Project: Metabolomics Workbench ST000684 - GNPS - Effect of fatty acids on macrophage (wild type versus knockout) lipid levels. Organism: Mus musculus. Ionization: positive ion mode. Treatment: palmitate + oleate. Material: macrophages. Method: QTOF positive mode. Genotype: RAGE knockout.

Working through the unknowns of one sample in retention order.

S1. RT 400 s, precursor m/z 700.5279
266.2845	23	C18H36N+
279.2673	22	C19H35O+
311.2574	30	C19H35O3+
313.2732	74	C19H37O3+
337.2744	541	C21H37O3+
339.2898	39	C21H39O3+
362.2451	17
364.2621	276
388.2603	41	C20H39NO4P+
390.2790	19
460.2804	38	C23H43NO6P+
559.5103	207	C37H67O3+ loss of C2H8NO4P
682.5235	28
700.5291	999	precursor
A weak lead: PE O-34:3, C39H74NO7P, [M+H]+. Estimated probability 0.57.

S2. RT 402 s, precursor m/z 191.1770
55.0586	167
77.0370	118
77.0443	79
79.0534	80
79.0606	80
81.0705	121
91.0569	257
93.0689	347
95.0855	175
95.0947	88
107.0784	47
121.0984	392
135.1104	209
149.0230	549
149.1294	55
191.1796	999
Mass differences fit C3H6 to 149.1294. Small ions: 93.0689 C7H9+, 79.0534 C6H7+.

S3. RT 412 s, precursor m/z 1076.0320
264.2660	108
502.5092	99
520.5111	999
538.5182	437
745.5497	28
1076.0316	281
Ion formula C68H135N2O6+; adduct and structure open. Some main peaks are unassigned, so the spectrum may be mixed.

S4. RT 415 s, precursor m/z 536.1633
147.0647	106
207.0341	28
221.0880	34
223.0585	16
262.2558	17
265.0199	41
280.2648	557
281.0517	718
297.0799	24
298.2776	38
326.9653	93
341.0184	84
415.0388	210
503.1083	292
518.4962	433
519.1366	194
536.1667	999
Reads as siloxane background ion. Estimated probability 0.95.

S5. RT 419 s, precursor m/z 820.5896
184.0734	607	C5H15NO4P+
679.5667	472	C45H75O4+ loss of C2H8NO4P
762.6025	999
Tentative composition C47H83NO8P+. Likely class: Glycerophospholipids. Estimated probability 0.88.

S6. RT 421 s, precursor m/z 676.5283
257.2466	13
266.2819	20
279.2684	22	C19H35O+
313.2733	515	C19H37O3+
364.2611	250
436.2812	25	C21H43NO6P+
535.5078	139	C35H67O3+ loss of C2H8NO4P
658.5134	23	C37H73NO6P+ loss of H2O
676.5261	999	precursor
A weak lead: PE O-32:1, C37H74NO7P, [M+H]+. Estimated probability 0.62.

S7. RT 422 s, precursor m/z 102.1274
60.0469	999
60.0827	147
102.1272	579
Tentative composition C6H16N+.

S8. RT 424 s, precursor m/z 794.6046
184.0726	80
589.5544	19
611.5392	17
653.5513	165
735.5319	115	C41H77NaO7P+ loss of C3H9N
794.6039	999	precursor
Ion C44H86NNaO7P+, likely [M+Na]+ of C44H86NO7P; structure open. Estimated probability 0.79.

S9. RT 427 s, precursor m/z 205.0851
93.0315	26
119.9803	29
121.0217	29
121.0295	117
122.9357	37
127.9577	30
128.9575	30
146.0936	32
149.0230	999	C8H5O3+ loss of C4H8
163.9692	48
187.0020	27
[M+H-H2O]+ of C12H14O4; probably Monobutyl phthalate, CCCCOC(=O)c1ccccc1C(=O)O or a near isomer. Estimated probability 0.82.
Possible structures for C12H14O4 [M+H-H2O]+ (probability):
- Monobutyl phthalate, CCCCOC(=O)c1ccccc1C(=O)O 0.39
- not listed 0.61

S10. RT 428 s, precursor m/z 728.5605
265.2533	22
292.3003	32
305.2845	25
339.2901	841	C21H39O3+
365.3077	37
390.2780	553
462.2983	78	C23H45NO6P+
464.3164	21
587.5410	343	C39H71O3+ loss of C2H8NO4P
710.5520	44
728.5595	999	precursor
A weak lead: PE O-36:3, C41H78NO7P, [M+H]+. Estimated probability 0.55.

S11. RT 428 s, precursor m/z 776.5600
294.3145	23	C20H40N+
307.2994	25	C21H39O+
385.2741	526	C25H37O3+
392.2928	282
508.2835	39	C27H43NO6P+
635.5406	166	C43H71O3+ loss of C2H8NO4P
758.5481	26	C45H77NO6P+ loss of H2O
776.5601	999	precursor
A weak lead: PE O-40:7, C45H78NO7P, [M+H]+. Estimated probability 0.51.

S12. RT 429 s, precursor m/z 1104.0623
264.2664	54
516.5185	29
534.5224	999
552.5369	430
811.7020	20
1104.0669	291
Tentative composition C70H139N2O6+. Some main peaks are unassigned, so the spectrum may be mixed.

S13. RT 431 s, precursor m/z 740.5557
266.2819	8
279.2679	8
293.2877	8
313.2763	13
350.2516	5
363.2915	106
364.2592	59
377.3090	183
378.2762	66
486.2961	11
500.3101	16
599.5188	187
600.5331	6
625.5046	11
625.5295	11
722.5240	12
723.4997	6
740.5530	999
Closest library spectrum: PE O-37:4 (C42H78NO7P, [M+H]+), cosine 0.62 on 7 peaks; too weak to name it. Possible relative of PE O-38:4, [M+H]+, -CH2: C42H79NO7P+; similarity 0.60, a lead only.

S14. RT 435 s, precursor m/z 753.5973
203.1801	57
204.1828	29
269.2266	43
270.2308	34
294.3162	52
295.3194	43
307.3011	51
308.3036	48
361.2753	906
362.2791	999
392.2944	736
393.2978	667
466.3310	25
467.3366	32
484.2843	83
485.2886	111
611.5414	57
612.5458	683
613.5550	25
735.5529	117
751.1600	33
Formula candidates: C43H81N2O8+ (77% of fragment height).

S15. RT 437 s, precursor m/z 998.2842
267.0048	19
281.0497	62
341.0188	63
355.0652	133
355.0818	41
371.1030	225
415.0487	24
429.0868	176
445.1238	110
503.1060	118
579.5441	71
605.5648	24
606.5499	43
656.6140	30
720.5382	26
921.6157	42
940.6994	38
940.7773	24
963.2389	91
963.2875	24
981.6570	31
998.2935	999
Reads as siloxane background ion. Estimated probability 0.95.

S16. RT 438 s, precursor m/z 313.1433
57.0719	47
65.0402	31
71.0873	36
81.0735	27
83.0836	23
85.1021	83	C6H13+
91.0548	743	C7H7+
121.0267	43
149.0232	999	C8H5O3+ loss of C11H16O
205.0845	345
239.0570	31
239.0785	43
239.2361	72
239.2470	28
257.2227	24
271.1536	24
296.2009	44
313.1448	369	precursor
[M+H]+ of C19H20O4; probably Benzyl butyl phthalate, CCCCOC(=O)c1ccccc1C(=O)OCc1ccccc1 or a near isomer. This scan alone may not settle the call. Estimated probability 0.85.
Possible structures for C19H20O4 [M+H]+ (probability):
- Benzyl butyl phthalate, CCCCOC(=O)c1ccccc1C(=O)OCc1ccccc1 0.85
- not listed 0.15

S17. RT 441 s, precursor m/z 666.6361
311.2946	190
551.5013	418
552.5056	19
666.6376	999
Reads as inorganic or metal-containing ion. Estimated probability 0.80.

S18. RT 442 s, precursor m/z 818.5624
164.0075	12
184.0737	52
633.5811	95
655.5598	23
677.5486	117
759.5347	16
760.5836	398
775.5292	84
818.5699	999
Tentative composition C45H82NNaO8P+.

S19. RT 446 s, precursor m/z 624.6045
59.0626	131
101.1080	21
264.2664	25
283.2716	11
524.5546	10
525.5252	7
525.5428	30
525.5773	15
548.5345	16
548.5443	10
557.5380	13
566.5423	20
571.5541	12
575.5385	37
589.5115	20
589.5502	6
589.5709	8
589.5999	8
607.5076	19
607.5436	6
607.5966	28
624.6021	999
Reads as inorganic or metal-containing ion. Estimated probability 0.65.

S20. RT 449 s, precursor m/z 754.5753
271.2373	7
294.3169	10
362.2787	8
363.2907	271	C23H39O3+
364.2610	24	C18H39NO4P+
391.3212	53	C25H43O3+
392.2940	160
393.2970	9
466.3322	8
486.2997	24	C25H45NO6P+
613.5526	133	C41H73O3+ loss of C2H8NO4P
736.5666	25	C43H79NO6P+ loss of H2O
754.5748	999	precursor
A weak lead: PE O-38:4, C43H80NO7P, [M+H]+. Estimated probability 0.60.

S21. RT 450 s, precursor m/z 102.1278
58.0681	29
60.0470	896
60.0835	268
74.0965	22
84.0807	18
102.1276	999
Tentative composition C6H16N+.

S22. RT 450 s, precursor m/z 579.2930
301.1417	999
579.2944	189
Tentative composition C32H44NaO8+. Estimated probability 0.72.
